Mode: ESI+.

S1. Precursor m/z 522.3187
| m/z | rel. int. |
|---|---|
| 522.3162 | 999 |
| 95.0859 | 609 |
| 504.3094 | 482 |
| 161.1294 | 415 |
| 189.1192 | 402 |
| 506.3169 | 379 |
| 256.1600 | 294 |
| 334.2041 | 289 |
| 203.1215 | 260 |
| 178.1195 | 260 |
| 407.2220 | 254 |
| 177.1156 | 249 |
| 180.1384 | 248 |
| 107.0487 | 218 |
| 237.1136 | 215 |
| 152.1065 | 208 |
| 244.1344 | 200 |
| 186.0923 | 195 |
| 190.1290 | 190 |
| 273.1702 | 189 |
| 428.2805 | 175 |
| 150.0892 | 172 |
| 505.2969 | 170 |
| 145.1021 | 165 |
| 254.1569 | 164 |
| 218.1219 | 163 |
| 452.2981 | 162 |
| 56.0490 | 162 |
Mass differences fit H2O to 504.3094. By mass alone: 145.1021 C11H13+, 95.0859 C7H11+, 56.0490 C3H6N+. No formula scored well. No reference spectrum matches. Elutes at 218 s.

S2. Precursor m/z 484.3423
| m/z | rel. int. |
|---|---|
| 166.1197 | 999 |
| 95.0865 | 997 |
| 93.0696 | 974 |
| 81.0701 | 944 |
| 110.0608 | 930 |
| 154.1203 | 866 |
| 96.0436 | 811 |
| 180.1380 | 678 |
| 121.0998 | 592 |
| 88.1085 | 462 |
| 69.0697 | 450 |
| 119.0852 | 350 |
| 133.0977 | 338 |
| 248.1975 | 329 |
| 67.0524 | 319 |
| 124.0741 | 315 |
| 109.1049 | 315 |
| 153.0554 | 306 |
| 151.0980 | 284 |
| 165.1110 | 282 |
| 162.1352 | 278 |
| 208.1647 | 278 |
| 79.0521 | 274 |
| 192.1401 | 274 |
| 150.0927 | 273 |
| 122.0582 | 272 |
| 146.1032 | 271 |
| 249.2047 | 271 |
By mass alone: 95.0865 C7H11+, 81.0701 C6H9+, 69.0697 C5H9+. No formula scored well. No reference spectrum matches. Elutes at 244 s.

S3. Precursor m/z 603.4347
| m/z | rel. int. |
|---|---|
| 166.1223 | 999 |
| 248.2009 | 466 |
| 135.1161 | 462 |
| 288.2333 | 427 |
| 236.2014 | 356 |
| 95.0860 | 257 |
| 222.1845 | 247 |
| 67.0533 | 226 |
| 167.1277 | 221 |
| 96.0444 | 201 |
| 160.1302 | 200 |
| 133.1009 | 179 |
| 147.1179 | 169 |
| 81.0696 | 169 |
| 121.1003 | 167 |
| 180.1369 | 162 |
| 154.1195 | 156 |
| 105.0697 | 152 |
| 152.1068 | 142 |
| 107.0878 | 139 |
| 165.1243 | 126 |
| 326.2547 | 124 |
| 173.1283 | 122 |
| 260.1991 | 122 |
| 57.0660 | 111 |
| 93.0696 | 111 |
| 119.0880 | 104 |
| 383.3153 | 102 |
Ion formula probably C35H59N2O6+. Estimated probability 0.86. Elutes at 245 s.
Fragment ions: 67.0533 C5H7+; 81.0696 C6H9+; 93.0696 C7H9+; 95.0860 C7H11+; 96.0444 C5H6NO+; 105.0697 C8H9+; 121.1003 C9H13+; 133.1009 C10H13+; 135.1161 C10H15+; 147.1179 C11H15+; 152.1068 C9H14NO+; 165.1243 C6H17N2O3+; 166.1223 C10H16NO+; 173.1283 C8H17N2O2+; 180.1369 C11H18NO+; 222.1845 C14H24NO+; 236.2014 C15H26NO+; 248.2009 C16H26NO+; 260.1991 C17H26NO+; 288.2333 C19H30NO+; 383.3153 C23H43O4+

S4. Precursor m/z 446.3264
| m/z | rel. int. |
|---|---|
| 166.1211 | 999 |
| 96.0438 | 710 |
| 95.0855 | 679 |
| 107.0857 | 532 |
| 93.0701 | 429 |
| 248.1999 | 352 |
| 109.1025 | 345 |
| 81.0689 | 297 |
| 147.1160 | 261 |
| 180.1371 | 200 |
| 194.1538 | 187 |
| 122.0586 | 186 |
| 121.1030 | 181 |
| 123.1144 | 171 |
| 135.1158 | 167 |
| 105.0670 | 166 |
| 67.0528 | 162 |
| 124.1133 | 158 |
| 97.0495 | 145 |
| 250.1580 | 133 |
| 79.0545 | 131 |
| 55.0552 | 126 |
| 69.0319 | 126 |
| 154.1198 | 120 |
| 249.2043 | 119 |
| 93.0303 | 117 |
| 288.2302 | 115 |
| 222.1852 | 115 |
Ion formula probably C27H44NO4+. Estimated probability 0.52. Elutes at 221 s.
Fragment ions: 55.0552 C4H7+; 67.0528 C5H7+; 79.0545 C6H7+; 81.0689 C6H9+; 93.0701 C7H9+; 95.0855 C7H11+; 107.0857 C8H11+; 109.1025 C8H13+; 135.1158 C10H15+; 147.1160 C11H15+; 166.1211 C10H16NO+; 180.1371 C11H18NO+; 194.1538 C12H20NO+; 222.1852 C14H24NO+; 248.1999 C16H26NO+ loss of C11H18O3; 288.2302 C19H30NO+ loss of C8H14O3

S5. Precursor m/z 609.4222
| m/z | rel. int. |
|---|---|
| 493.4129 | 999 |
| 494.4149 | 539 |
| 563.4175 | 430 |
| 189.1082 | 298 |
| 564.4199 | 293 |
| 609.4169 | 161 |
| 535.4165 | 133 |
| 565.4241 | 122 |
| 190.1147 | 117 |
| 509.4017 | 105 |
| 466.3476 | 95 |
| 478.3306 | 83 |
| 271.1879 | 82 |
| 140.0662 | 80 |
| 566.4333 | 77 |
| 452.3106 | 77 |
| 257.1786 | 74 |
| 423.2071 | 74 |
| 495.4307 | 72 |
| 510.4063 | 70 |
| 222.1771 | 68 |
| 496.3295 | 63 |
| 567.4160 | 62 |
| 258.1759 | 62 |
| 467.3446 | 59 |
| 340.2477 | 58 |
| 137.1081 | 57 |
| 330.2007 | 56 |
Mass differences fit CH2O2 to 563.4175. By mass alone: 137.1081 C8H13N2+. No formula scored well. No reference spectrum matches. Elutes at 235 s.

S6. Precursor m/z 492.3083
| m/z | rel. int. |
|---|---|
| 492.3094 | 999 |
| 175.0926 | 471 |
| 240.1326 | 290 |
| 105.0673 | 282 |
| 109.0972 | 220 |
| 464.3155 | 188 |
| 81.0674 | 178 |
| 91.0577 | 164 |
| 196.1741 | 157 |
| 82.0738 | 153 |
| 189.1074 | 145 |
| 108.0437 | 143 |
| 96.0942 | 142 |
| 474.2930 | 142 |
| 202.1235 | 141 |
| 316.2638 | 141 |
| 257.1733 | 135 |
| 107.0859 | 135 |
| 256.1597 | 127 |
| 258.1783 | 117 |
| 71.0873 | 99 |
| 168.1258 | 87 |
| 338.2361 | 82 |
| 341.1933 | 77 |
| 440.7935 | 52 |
Mass differences fit CO to 464.3155. By mass alone: 107.0859 C8H11+. No formula scored well. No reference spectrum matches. Elutes at 227 s.

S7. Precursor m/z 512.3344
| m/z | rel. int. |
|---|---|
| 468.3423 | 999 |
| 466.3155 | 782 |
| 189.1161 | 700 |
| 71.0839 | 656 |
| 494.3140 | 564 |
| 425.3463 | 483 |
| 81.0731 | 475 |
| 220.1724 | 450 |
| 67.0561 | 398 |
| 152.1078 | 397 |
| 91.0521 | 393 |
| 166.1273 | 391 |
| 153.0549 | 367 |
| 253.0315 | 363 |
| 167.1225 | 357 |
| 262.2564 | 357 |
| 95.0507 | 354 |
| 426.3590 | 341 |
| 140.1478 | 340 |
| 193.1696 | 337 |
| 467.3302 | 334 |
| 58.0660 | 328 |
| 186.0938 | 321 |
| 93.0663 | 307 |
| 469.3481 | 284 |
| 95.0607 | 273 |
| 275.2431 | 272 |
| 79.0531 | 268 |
Mass differences fit CO2 to 468.3423. By mass alone: 152.1078 C9H14NO+, 95.0607 C5H7N2+, 58.0660 C3H8N+. No formula scored well. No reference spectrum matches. Elutes at 226 s.

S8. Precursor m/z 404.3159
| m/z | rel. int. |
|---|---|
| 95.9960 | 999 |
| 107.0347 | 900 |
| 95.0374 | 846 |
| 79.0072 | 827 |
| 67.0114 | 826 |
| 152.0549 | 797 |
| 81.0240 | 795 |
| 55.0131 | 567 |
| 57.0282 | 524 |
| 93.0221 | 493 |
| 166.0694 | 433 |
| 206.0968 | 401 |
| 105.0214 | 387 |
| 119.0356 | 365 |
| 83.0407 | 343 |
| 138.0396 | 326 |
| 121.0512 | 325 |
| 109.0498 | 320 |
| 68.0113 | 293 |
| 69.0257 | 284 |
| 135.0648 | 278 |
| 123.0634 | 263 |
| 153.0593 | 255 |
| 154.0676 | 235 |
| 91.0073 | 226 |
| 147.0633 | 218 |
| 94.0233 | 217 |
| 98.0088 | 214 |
Ion formula probably C25H42NO3+. A better scan would help confirm this. Much of the strong signal is not assigned to this ion. Elutes at 217 s.

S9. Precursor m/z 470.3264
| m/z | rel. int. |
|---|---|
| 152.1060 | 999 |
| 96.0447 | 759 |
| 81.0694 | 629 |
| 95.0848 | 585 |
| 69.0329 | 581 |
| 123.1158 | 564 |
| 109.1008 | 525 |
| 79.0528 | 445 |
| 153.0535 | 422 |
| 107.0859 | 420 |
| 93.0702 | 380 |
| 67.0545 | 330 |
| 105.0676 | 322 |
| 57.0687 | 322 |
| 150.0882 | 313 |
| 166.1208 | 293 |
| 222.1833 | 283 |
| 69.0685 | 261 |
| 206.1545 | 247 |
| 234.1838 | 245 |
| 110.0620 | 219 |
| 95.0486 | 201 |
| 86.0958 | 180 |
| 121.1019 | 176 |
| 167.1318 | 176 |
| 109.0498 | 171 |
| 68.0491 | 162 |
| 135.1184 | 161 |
Ranked ion formulas (unconfirmed): C29H44NO4+ (92% of fragment height). If C29H44NO4+: fragments: 234.1838 C15H24NO+, 222.1833 C14H24NO+, 206.1545 C13H20NO+, 153.0535 C8H9O3+, 152.1060 C9H14NO+, 123.1158 C9H15+, 121.1019 C9H13+, 109.1008 C8H13+, 109.0498 C3H9O4+, 107.0859 C8H11+, 96.0447 C5H6NO+, 95.0848 C7H11+, 95.0486 C6H7O+, 93.0702 C7H9+, 86.0958 C5H12N+, 81.0694 C6H9+, 79.0528 C6H7+, 69.0685 C5H9+, 69.0329 C4H5O+, 68.0491 C4H6N+, 67.0545 C5H7+, 57.0687 C4H9+. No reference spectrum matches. Elutes at 231 s.

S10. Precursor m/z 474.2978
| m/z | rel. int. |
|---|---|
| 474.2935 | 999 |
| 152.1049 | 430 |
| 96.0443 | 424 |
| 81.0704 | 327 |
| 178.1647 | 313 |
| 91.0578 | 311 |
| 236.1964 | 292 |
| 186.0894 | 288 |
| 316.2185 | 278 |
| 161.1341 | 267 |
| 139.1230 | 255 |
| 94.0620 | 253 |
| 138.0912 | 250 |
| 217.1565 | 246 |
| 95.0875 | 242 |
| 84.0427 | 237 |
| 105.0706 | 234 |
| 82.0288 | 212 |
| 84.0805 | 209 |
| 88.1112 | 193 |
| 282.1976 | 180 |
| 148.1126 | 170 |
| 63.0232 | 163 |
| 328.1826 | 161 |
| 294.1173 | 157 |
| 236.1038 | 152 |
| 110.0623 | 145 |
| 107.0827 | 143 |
By mass alone: 148.1126 C10H14N+, 139.1230 C8H15N2+, 105.0706 C8H9+, 88.1112 C5H14N+, 84.0805 C5H10N+, 82.0288 C4H4NO+, 81.0704 C6H9+, 63.0232 C5H3+. Commonly read as 84.0805 (lysine or pipecolate immonium), though other structures fit. No formula scored well. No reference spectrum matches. Elutes at 219 s.

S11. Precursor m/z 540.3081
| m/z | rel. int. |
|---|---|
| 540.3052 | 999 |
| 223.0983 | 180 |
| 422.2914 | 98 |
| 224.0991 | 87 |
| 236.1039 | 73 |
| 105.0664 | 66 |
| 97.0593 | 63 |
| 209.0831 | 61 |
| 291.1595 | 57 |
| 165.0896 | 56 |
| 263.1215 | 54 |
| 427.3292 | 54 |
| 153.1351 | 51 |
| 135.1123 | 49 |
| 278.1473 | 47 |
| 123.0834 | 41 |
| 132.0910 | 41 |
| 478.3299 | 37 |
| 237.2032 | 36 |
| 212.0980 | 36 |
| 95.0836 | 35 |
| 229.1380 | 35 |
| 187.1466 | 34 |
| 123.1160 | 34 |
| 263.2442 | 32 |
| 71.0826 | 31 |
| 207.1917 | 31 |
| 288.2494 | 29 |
Likely formula C33H43NO4 ([M+Na]+, ion C33H43NNaO4+). This ion alone may not settle the call. Estimated probability 0.84. Elutes at 231 s.
Fragment ions: 123.1160 C9H15+; 236.1039 C14H15NNaO+; 291.1595 C17H23O4+; 540.3052 precursor

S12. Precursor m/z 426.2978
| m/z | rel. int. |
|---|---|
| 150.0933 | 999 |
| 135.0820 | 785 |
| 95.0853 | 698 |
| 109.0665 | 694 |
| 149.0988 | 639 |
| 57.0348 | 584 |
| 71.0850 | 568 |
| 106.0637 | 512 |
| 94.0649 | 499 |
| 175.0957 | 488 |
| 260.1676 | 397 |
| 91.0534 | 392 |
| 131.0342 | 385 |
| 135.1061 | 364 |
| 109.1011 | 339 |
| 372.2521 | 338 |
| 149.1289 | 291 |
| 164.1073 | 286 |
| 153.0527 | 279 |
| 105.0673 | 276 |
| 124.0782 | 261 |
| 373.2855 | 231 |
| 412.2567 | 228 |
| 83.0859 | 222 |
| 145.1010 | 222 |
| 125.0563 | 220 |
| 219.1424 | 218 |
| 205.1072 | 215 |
Ion formula probably C25H41NNaO3+. This ion alone may not settle the call. Estimated probability 0.72. Elutes at 213 s.
Fragment ions: 57.0348 C3H5O+; 71.0850 C5H11+; 83.0859 C6H11+; 91.0534 C7H7+; 94.0649 C6H8N+; 95.0853 C7H11+; 109.1011 C8H13+; 125.0563 C5H10NaO2+; 145.1010 C11H13+; 153.0527 C6H10NaO3+; 164.1073 C10H14NO+

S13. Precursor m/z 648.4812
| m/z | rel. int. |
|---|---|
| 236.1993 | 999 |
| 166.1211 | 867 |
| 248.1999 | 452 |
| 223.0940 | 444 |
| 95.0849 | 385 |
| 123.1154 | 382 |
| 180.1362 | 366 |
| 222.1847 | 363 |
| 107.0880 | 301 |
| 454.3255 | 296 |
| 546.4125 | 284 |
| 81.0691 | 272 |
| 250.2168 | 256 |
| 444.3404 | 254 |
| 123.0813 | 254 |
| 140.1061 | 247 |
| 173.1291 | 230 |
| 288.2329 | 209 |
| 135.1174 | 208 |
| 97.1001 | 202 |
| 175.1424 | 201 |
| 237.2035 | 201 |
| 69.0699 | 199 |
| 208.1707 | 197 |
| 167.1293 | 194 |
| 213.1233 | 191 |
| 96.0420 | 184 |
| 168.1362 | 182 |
By mass alone: 135.1174 C10H15+, 123.0813 C8H11O+, 97.1001 C7H13+, 69.0699 C5H9+. No formula scored well. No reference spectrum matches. Elutes at 250 s.

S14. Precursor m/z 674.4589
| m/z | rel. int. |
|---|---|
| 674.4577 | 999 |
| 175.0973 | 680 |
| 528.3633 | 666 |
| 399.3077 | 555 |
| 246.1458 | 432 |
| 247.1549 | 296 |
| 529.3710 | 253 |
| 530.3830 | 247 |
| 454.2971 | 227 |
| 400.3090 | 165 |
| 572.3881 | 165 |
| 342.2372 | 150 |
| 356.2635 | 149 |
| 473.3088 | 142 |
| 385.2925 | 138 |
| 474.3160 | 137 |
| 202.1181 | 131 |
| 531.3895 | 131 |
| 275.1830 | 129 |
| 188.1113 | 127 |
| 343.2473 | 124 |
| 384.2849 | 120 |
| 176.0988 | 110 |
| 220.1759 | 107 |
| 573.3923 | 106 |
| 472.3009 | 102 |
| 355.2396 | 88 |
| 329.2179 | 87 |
Ranked ion formulas (unconfirmed): C39H64NO8+ (92% of fragment height). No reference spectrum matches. Elutes at 247 s.

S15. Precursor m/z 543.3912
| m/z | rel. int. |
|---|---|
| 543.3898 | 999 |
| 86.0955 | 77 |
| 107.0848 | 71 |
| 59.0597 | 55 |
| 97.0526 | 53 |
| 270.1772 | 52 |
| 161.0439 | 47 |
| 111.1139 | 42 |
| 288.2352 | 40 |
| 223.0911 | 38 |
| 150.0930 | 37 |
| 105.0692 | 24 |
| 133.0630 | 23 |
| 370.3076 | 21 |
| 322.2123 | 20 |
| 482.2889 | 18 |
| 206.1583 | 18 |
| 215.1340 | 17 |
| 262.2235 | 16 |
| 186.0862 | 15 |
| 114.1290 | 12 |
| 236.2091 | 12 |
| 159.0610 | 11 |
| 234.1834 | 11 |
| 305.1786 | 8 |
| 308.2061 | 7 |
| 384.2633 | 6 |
By mass alone: 114.1290 C7H16N+, 86.0955 C5H12N+, 59.0597 C2H7N2+. Commonly read as 86.0955 (leucine or isoleucine immonium), though other structures fit. No formula scored well. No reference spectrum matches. Elutes at 244 s.

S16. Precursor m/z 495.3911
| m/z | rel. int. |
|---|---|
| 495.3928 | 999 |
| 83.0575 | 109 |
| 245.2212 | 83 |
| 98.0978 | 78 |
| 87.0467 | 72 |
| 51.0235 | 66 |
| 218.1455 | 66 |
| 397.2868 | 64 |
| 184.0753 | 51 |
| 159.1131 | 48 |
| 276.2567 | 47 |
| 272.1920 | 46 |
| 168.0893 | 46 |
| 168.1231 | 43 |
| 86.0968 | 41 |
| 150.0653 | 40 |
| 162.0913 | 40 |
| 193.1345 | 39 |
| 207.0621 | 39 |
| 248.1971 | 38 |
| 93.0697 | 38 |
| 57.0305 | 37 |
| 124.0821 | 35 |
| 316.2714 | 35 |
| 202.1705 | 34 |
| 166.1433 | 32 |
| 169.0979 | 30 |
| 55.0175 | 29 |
By mass alone: 93.0697 C7H9+, 86.0968 C5H12N+, 55.0175 C3H3O+, 51.0235 C4H3+. No formula scored well. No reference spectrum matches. Elutes at 240 s.

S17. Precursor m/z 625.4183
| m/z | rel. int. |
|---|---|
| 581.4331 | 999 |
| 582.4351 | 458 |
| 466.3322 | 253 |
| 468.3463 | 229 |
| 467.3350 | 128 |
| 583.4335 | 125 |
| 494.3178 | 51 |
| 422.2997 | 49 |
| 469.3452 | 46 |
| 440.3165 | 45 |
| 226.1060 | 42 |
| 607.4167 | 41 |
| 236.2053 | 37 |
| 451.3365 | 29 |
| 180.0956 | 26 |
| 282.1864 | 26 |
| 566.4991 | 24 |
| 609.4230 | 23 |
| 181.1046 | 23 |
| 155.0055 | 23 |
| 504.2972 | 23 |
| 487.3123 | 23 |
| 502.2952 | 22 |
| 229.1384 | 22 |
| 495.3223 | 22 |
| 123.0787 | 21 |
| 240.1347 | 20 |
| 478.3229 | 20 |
Ion formula probably C35H58N2NaO6+. This ion alone may not settle the call. Estimated probability 0.84. Elutes at 245 s.
Fragment ions: 581.4331 C34H58N2NaO4+ loss of CO2

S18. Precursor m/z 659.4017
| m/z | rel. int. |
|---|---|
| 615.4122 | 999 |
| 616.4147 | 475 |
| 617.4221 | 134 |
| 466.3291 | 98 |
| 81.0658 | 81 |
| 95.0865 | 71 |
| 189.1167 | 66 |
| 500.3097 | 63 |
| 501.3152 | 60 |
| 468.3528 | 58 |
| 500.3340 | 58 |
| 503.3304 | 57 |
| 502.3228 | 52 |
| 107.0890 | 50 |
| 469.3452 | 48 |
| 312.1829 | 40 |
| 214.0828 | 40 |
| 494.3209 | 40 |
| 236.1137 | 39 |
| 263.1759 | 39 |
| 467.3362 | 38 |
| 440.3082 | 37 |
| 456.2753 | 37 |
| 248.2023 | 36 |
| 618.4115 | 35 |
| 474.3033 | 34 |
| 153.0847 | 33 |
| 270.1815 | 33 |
Mass differences fit CO2 to 615.4122. By mass alone: 95.0865 C7H11+. No formula scored well. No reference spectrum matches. Elutes at 241 s.

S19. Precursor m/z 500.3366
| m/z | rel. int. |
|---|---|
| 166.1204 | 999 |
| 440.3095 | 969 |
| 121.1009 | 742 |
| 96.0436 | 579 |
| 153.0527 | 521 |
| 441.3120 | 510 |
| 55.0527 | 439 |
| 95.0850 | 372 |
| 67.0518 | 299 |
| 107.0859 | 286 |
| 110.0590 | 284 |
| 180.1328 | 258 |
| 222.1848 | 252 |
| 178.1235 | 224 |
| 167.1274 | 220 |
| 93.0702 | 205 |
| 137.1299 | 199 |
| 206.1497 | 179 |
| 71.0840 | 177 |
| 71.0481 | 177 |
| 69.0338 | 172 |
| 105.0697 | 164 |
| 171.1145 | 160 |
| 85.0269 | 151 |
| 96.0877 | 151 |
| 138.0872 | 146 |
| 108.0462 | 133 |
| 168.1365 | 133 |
By mass alone: 107.0859 C8H11+, 105.0697 C8H9+, 93.0702 C7H9+, 71.0840 C5H11+, 55.0527 C4H7+. No formula scored well. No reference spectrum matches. Elutes at 213 s.

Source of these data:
Source given for the study: Marine sponges, algae and tunicates
Study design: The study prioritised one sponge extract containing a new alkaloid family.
Method: UPLC-QTOF MS/MS, Agilent 6545
Extract: n-BuOH partition of EtOH extract
Material: marine sponge n-BuOH extract
Title: Marine Specimens Lab
MassIVE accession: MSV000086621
